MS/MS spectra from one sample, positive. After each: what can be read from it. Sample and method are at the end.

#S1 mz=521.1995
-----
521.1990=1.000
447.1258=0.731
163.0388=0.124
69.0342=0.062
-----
C24H34NaO11+; most likely C24H34O11 as [M+Na]+. No structure assigned. Confidence 0.82. Observed at 5.4 min.
Annotated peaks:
- 69.0342 C4H5O+
- 447.1258 C20H24NaO10+
- 521.1990 C24H34NaO11+ (precursor)

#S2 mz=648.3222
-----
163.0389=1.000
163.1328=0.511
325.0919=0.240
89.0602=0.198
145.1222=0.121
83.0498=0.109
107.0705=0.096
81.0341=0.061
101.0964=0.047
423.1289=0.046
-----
C30H50NO14+; most likely C30H46O14 as [M+NH4]+. No structure assigned. This scan alone may not settle the call. Confidence 0.86. Observed at 5.4 min.
Annotated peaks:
- 81.0341 C5H5O+
- 83.0498 C5H7O+
- 89.0602 C4H9O2+
- 101.0964 C6H13O+
- 107.0705 C4H11O3+
- 145.1222 C8H17O2+
- 163.1328 C8H19O3+
- 325.0919 C15H17O8+

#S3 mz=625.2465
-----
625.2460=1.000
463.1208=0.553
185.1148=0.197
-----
C28H42NaO14+; most likely C28H42O14 as [M+Na]+. No structure assigned. This scan alone may not settle the call. Confidence 0.91. Observed at 5.4 min.
Annotated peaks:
- 185.1148 C8H18NaO3+
- 463.1208 C20H24NaO11+
- 625.2460 C28H42NaO14+ (precursor)

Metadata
Organism: Dicksonia antarctica
Acquired on: Orbitrap Fusion
Material: leaf
Setting: botanical garden, adult live plants
Project: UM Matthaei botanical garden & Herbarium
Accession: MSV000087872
